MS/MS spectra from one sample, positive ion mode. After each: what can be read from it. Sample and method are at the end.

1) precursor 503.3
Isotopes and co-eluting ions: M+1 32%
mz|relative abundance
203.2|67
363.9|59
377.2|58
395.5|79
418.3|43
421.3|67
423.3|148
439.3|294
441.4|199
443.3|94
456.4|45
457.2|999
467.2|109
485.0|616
Ion formula probably C30H47O6+. This spectrum alone may not be enough to confirm it. Eluted at 34.2 min. Energy setting: 35.

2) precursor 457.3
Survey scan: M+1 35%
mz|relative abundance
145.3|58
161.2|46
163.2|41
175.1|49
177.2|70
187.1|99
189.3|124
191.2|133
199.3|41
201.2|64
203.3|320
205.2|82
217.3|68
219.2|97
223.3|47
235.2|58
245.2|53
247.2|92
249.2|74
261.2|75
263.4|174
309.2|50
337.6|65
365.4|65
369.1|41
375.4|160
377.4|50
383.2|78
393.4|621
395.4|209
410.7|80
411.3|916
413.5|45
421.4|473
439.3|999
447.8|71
Ion formula probably C29H45O4+. This spectrum alone may not be enough to confirm it. Eluted at 34.2 min. Energy setting: 35.

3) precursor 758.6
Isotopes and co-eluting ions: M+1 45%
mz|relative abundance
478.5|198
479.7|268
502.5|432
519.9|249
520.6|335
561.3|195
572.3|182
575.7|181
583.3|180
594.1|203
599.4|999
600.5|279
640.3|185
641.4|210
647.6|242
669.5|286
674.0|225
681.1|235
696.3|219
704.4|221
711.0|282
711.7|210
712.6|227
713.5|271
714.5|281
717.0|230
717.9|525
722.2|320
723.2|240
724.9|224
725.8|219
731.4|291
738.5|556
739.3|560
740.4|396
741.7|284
Ion formula probably C42H81NO8P+. This spectrum alone may not be enough to confirm it. Eluted at 34.2 min. Energy setting: 35.

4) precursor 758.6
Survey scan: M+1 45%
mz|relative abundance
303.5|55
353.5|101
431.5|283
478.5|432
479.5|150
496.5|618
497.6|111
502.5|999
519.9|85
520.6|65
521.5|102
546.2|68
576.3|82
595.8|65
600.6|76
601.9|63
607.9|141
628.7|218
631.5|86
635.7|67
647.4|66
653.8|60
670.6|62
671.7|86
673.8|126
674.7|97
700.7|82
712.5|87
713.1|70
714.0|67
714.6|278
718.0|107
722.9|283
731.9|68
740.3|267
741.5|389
Ion formula probably C42H81NO8P+. This spectrum alone may not be enough to confirm it. Eluted at 34.2 min. Energy setting: 35.

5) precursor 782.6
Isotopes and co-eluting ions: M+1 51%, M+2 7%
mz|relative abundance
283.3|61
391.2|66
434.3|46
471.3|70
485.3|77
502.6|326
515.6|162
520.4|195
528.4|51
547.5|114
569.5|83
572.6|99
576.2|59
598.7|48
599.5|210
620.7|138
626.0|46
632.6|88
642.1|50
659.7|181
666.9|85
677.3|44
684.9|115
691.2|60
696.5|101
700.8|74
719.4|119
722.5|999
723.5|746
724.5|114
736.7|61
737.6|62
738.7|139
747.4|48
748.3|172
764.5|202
Ion formula probably C44H81NO8P+. This spectrum alone may not be enough to confirm it. Eluted at 34.3 min. Energy setting: 35.

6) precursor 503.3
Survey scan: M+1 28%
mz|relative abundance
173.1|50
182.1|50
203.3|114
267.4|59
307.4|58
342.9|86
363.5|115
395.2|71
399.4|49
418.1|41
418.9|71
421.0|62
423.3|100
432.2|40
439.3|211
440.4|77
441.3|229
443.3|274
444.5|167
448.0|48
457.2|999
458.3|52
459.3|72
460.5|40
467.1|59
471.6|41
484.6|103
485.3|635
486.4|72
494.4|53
Ion formula probably C30H47O6+. This spectrum alone may not be enough to confirm it. Eluted at 34.3 min. Energy setting: 35.

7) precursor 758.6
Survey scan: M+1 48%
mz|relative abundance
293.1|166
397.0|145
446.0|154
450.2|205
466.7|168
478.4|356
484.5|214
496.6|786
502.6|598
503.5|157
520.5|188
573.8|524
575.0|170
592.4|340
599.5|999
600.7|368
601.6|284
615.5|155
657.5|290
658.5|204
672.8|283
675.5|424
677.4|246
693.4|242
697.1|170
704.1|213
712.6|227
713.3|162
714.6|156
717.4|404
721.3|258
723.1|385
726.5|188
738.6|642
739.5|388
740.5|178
Ion formula probably C42H81NO8P+. This spectrum alone may not be enough to confirm it. Eluted at 34.3 min. Energy setting: 35.

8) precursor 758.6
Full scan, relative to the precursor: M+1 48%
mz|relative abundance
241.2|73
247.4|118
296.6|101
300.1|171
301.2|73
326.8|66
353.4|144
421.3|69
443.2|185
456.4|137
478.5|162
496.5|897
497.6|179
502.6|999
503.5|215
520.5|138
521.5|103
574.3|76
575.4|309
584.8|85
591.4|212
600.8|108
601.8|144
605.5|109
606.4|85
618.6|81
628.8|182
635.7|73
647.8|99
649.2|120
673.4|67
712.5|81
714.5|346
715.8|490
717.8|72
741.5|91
Ion formula probably C42H81NO8P+. This spectrum alone may not be enough to confirm it. Eluted at 34.3 min. Energy setting: 35.

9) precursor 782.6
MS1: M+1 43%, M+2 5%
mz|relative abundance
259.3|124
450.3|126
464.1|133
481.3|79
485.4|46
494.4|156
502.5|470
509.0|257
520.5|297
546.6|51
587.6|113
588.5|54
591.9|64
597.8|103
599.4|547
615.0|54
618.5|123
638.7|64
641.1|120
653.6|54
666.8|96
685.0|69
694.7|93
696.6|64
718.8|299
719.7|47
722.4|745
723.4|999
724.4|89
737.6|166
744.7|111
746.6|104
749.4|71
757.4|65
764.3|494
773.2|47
Ion formula probably C44H81NO8P+. This spectrum alone may not be enough to confirm it. Eluted at 34.3 min. Energy setting: 35.

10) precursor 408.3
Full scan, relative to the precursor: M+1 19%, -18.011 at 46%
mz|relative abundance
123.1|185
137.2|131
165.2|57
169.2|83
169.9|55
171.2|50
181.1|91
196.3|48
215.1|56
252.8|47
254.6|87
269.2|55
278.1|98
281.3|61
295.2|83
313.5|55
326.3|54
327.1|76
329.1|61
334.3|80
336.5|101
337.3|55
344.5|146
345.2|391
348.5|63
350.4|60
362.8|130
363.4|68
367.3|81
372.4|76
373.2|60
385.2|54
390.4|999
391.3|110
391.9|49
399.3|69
Ion formula probably C19H38NO8+. This spectrum alone may not be enough to confirm it. Eluted at 34.3 min. Energy setting: 35.

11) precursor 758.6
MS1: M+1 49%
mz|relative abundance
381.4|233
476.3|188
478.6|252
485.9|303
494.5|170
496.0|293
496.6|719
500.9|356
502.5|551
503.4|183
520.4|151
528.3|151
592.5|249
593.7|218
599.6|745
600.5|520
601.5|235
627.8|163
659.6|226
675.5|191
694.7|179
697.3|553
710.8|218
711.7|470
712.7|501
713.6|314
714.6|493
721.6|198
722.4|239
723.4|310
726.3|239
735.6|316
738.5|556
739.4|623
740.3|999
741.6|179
Ion formula probably C42H81NO8P+. This spectrum alone may not be enough to confirm it. Eluted at 34.3 min. Energy setting: 35.

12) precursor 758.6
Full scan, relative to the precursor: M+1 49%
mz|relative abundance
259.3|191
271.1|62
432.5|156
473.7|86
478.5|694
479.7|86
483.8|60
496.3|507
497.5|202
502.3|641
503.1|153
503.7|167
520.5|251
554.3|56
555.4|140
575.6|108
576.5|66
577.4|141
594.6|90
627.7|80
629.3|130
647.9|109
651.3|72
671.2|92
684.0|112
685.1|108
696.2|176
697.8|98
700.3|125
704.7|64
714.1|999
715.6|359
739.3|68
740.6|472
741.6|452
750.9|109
Ion formula probably C42H81NO8P+. This spectrum alone may not be enough to confirm it. Eluted at 34.3 min. Energy setting: 35.

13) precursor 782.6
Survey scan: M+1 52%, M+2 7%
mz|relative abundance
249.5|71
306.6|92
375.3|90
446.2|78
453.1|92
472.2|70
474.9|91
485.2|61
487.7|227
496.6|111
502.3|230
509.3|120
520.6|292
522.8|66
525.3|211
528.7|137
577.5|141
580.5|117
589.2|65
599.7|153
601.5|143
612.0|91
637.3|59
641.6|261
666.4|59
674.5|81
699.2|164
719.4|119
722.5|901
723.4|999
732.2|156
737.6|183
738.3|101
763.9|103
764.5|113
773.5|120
Ion formula probably C44H81NO8P+. This spectrum alone may not be enough to confirm it. Eluted at 34.3 min. Energy setting: 35.

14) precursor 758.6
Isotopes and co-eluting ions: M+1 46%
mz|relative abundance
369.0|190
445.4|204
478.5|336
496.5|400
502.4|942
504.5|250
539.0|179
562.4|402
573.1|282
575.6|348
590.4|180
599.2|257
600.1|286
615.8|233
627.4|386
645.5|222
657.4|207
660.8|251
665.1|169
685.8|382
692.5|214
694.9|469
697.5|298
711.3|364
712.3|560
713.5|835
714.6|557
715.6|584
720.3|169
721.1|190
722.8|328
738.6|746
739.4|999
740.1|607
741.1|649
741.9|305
Ion formula probably C42H81NO8P+. This spectrum alone may not be enough to confirm it. Eluted at 34.4 min. Energy setting: 35.

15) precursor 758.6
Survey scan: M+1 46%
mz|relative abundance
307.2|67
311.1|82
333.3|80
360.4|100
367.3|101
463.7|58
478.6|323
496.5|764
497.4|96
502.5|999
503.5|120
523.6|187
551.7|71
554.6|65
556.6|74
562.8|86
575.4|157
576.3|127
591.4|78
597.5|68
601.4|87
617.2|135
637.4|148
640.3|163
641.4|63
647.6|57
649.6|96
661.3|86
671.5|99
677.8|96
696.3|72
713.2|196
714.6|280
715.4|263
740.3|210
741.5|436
Ion formula probably C42H81NO8P+. This spectrum alone may not be enough to confirm it. Eluted at 34.4 min. Energy setting: 35.

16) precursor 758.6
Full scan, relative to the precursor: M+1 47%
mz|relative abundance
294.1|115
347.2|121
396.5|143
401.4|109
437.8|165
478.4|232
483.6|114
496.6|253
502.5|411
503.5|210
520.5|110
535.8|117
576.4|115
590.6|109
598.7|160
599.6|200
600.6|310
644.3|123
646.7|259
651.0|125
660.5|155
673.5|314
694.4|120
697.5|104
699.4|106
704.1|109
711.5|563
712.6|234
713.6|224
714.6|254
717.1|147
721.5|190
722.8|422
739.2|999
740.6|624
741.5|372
Ion formula probably C42H81NO8P+. This spectrum alone may not be enough to confirm it. Eluted at 34.4 min. Energy setting: 35.

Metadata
Listed for the study as a whole: Medicago truncatula, blank sample
MS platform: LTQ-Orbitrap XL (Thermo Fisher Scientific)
Sample metadata: treatment: 13C-labeled; organism: Medicago truncatula; cultivar: Jemalong A17
Study: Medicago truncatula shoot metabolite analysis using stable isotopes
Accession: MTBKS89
